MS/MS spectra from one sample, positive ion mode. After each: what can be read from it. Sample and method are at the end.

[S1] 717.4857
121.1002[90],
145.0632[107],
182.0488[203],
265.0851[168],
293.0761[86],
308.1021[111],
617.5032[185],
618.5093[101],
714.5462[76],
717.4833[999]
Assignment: No confident formula. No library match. Retention 10.1 min.

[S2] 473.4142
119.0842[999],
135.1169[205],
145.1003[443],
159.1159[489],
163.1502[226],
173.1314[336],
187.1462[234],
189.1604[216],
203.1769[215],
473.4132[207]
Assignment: Fragments with one fitting formula: 135.1169 C10H15+. No confident formula. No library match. Retention 9.4 min.

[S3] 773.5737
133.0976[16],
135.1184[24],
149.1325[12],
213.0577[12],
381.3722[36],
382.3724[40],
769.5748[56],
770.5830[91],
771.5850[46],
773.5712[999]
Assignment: Fragments with one fitting formula: 149.1325 C11H17+. No confident formula. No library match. Retention 9.4 min.

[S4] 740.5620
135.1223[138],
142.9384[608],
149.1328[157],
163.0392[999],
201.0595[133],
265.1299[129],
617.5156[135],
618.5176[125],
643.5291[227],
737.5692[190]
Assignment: Fragments with one fitting formula: 149.1328 C11H17+. No confident formula. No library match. Retention 10.2 min.

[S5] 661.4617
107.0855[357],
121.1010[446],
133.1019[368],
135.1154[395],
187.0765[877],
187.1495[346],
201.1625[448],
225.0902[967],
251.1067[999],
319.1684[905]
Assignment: Fragments with one fitting formula: 133.1019 C10H13+, 121.1010 C9H13+, 107.0855 C8H11+. No confident formula. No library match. Retention 9.3 min.

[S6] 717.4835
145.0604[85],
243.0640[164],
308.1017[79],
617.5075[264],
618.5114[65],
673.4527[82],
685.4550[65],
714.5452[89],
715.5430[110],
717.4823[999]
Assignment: Mass differences fit CH4O to 685.4550. No confident formula. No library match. Retention 10.1 min.

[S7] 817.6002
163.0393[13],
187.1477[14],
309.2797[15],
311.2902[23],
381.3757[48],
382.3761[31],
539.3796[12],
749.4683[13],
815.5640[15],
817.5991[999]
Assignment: No confident formula. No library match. Retention 9.3 min.

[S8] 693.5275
95.0839[27],
123.1156[16] <C9H15+>,
135.1167[17] <C10H15+>,
163.0403[28],
173.1355[14],
309.2821[18],
411.2722[154] <C23H39O6+>,
651.4746[14],
691.5298[40],
693.5262[999] <precursor>
Assignment: Ion formula probably C41H73O8+. (p = 0.58). Retention 9.8 min.

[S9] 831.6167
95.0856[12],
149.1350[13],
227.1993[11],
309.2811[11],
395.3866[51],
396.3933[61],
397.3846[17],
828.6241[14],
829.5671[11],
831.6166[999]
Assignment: Fragments with one fitting formula: 95.0856 C7H11+. No confident formula. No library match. Retention 9.6 min.

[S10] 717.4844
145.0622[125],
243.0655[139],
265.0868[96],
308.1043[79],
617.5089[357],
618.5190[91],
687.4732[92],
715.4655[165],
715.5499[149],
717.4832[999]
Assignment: Mass differences fit CH2O to 687.4732. No confident formula. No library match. Retention 10.0 min.

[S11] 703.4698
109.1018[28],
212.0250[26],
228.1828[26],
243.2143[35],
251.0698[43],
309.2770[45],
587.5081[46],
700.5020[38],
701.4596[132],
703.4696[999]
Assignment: Fragments with one fitting formula: 109.1018 C8H13+. No confident formula. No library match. Retention 10.0 min.

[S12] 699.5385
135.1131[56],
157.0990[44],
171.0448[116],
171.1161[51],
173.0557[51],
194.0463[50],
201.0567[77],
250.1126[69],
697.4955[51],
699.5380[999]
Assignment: No confident formula. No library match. Retention 9.7 min.

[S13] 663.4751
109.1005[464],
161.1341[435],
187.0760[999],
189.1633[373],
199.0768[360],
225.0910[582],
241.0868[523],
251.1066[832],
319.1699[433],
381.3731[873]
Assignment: No confident formula. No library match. Retention 9.4 min.

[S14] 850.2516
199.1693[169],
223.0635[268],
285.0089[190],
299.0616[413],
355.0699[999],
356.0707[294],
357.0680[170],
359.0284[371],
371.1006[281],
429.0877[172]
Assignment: Reads as siloxane background ion. (p = 0.95). Retention 9.4 min.

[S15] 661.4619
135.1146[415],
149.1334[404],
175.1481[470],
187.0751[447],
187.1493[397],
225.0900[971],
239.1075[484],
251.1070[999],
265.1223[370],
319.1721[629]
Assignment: Fragments with one fitting formula: 149.1334 C11H17+. No confident formula. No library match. Retention 9.3 min.

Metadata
Organism or sample type: Actinomycetes
Study design: Actinomycete strains were extracted with different solvents and profiled by LC-MS/MS to mine peptides and other novel compounds. The design compares extracts of several strains and extraction fractions.
Study: T ISH SEVEN STRAIN MODELLING
Repository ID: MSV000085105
